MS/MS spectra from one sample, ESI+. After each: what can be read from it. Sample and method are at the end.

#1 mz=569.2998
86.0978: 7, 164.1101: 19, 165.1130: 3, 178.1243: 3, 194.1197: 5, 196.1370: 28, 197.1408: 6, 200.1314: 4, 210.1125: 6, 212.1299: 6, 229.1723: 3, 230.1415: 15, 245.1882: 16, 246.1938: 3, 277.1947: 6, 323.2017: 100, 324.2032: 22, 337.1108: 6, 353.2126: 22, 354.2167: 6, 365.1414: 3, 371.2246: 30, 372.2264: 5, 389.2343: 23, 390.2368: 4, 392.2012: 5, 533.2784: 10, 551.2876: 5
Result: Losses from the precursor: 2 H2O to 533.2784, C6H12O6 to 389.2343. Fragments with one fitting formula: 86.0978 C5H12N+. Retention time: 1.9 min.

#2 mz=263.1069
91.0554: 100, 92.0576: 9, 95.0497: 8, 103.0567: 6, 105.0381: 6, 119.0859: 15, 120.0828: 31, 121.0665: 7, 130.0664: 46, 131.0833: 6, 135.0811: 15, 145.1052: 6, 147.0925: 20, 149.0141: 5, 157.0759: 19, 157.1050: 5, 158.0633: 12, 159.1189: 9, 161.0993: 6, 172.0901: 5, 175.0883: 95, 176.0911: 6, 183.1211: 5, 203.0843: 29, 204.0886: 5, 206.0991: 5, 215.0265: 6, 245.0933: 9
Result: Ranked ion formulas (unconfirmed): C10H19N2O4S+ (100% of fragment height). Top candidate: [M+H]+ of C10H18N2O4S. Assuming C10H19N2O4S+: main product ions: 245.0933 C10H17N2O3S+, 203.0843 C8H15N2O2S+, 161.0993 C8H17OS+, 159.1189 C9H19S+, 158.0633 C7H12NOS+, 157.1050 C9H17S+, 157.0759 C10H9N2+, 147.0925 C9H11N2+, 145.1052 C8H17S+, 135.0811 C9H11O+, 131.0833 C5H11N2O2+, 130.0664 C9H8N+, 119.0859 C9H11+, 105.0381 C4H9OS+, 103.0567 C5H11S+, 95.0497 C6H7O+, 91.0554 C7H7+. Losses from the precursor: C2H4O2 to 203.0843. Retention time: 1.9 min.

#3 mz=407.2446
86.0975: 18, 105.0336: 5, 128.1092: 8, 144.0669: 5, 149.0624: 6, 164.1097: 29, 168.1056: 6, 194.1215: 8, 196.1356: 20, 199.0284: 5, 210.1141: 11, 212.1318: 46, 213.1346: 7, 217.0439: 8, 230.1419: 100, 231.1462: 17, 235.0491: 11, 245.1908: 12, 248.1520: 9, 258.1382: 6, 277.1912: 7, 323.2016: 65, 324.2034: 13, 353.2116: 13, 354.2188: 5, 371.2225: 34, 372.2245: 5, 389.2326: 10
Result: Losses from the precursor: 2 H2O to 371.2225, 3 H2O to 353.2116, C6H10O5 to 245.1908. Fragments with one fitting formula: 86.0975 C5H12N+. Retention time: 2.0 min.

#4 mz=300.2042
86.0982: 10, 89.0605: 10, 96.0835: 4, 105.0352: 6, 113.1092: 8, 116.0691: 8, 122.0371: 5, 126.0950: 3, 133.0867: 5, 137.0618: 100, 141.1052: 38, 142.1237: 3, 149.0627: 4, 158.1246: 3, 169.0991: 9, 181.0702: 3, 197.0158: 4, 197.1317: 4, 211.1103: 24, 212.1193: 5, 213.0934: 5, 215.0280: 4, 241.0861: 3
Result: [M+NH4]+ of C12H26O7, probably Hexaethylene glycol, OCCOCCOCCOCCOCCOCCO. This scan alone may not settle the call. Estimated probability 0.80. Retention time: 2.0 min.
Assigned peaks: 137.0618 C8H9O2+ loss of C4H21NO5; 133.0867 C6H13O3+ (*CCOCCOCCO); 105.0352 C7H5O+ loss of C5H25NO6; 89.0605 C4H9O2+ (*CCOCCO)
Structure candidates for C12H26O7 [M+NH4]+, most likely first: Hexaethylene glycol, OCCOCCOCCOCCOCCOCCO 80%; none of these 20%

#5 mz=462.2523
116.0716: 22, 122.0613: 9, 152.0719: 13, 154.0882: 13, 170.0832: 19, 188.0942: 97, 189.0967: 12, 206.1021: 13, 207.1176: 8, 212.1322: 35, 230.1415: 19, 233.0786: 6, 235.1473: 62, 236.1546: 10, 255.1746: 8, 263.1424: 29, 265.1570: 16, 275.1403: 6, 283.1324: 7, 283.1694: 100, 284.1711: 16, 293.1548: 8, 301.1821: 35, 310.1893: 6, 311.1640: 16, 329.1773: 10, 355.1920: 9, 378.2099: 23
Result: Fragments with one fitting formula: 154.0882 C8H12NO2+, 116.0716 C5H10NO2+. Retention time: 2.1 min.

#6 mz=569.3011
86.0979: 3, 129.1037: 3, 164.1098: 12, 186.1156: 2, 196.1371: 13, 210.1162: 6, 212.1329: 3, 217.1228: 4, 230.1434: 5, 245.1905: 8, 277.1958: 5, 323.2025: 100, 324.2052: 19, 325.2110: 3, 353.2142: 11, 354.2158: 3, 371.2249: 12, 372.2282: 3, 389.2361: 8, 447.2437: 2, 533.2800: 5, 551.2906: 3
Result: Ranked ion formulas (unconfirmed): C25H50N2O8PS+ (100% of fragment height). Retention time: 2.3 min.

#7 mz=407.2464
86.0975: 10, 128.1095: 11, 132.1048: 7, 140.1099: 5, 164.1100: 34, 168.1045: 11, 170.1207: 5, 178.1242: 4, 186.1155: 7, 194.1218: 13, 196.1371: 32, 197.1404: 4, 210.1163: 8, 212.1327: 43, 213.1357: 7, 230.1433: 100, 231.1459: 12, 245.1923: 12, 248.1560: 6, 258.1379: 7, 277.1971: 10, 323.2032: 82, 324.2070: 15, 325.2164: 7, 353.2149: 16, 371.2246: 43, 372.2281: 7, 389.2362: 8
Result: Losses from the precursor: 2 H2O to 371.2246, 3 H2O to 353.2149, C6H10O5 to 245.1923. Fragments with one fitting formula: 86.0975 C5H12N+. Retention time: 2.4 min.

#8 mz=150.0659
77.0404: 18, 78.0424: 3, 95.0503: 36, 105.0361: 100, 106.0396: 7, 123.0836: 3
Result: C7H8N3O+; most likely C7H7N3O as [M+H]+. No structure assigned. Some main peaks are unassigned, so the spectrum may be mixed. Retention time: 2.4 min.

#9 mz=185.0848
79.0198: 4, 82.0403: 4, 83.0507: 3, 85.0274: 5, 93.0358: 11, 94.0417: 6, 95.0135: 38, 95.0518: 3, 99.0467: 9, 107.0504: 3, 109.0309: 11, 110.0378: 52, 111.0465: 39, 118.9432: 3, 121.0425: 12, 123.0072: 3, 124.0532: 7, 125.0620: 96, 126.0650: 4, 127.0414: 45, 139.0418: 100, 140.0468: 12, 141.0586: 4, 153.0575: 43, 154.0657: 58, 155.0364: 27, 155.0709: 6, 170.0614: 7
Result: Losses from the precursor: CH4O to 153.0575, C2H6O to 139.0418. Retention time: 2.5 min.

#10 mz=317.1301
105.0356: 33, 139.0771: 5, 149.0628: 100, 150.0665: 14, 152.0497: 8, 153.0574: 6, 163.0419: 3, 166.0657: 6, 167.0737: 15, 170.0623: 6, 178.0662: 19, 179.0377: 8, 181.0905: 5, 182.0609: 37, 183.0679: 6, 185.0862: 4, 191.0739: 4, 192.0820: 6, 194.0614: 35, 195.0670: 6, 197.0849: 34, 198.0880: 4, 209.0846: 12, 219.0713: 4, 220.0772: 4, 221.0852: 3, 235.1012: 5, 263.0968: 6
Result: Best ion formula, uncertain: C18H19O5+. What was isolated is the M+2 isotope of that ion. Retention time: 2.5 min.

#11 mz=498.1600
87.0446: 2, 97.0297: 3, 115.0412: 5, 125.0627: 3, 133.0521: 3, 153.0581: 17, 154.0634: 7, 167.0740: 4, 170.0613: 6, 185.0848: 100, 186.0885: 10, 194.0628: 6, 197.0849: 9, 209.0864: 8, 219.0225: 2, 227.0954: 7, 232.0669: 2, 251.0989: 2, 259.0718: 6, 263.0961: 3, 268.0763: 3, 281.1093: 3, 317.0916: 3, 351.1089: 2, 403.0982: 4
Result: Ranked ion formulas (unconfirmed): C26H28NO7S+ (97% of fragment height). Retention time: 2.5 min.

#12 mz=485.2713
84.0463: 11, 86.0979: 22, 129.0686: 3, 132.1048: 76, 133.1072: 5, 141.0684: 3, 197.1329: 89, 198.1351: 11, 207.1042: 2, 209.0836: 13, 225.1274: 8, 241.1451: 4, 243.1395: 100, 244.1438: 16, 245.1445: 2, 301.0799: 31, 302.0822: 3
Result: Possibly a dimer of the ion at 243.1395. Fragments with one fitting formula: 86.0979 C5H12N+, 84.0463 C4H6NO+. Retention time: 2.6 min.

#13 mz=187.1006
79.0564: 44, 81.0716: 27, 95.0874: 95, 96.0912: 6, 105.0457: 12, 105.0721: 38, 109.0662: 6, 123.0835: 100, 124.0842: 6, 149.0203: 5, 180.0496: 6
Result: Losses from the precursor: CH2O2 + H2O to 123.0835. Fragments with one fitting formula: 95.0874 C7H11+, 81.0716 C6H9+. Retention time: 2.6 min.

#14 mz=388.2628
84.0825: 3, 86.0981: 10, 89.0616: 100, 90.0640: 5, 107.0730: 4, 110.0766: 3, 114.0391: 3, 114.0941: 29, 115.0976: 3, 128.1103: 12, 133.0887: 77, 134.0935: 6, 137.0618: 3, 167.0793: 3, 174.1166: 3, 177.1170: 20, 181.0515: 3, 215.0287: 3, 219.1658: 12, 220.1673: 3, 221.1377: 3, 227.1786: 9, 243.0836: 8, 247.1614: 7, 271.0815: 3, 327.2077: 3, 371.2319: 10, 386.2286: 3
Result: Fragments with one fitting formula: 89.0616 C4H9O2+, 86.0981 C5H12N+. Retention time: 2.8 min.

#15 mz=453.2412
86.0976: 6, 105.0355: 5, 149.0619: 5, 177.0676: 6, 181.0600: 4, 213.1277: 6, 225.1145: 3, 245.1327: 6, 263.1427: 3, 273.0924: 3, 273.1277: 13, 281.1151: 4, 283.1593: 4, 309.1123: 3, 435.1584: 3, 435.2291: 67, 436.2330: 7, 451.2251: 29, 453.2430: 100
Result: Ranked ion formulas (unconfirmed): C26H33N2O5+ (88% of fragment height). Top candidate: [M+H]+ of C26H32N2O5. Assuming C26H33N2O5+: fragment formulas: 435.2291 C26H31N2O4+, 309.1123 C19H17O4+, 273.1277 C20H17O+, 263.1427 C19H19O+, 245.1327 C19H17+, 225.1145 C12H17O4+, 213.1277 C15H17O+, 181.0600 C8H9N2O3+, 177.0676 C9H9N2O2+, 105.0355 C7H5O+, 86.0976 C5H12N+. Losses from the precursor: H2O to 435.2291. Retention time: 2.9 min.

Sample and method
Organism or sample type: Homo sapiens
Mass spectrometer: maXis
Preparation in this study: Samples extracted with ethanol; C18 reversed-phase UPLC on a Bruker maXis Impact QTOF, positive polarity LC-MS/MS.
Method: C18 RP-UPLC maXis Impact positive mode
Clinical group: healthy late preterm infant
Material: feces
Tags: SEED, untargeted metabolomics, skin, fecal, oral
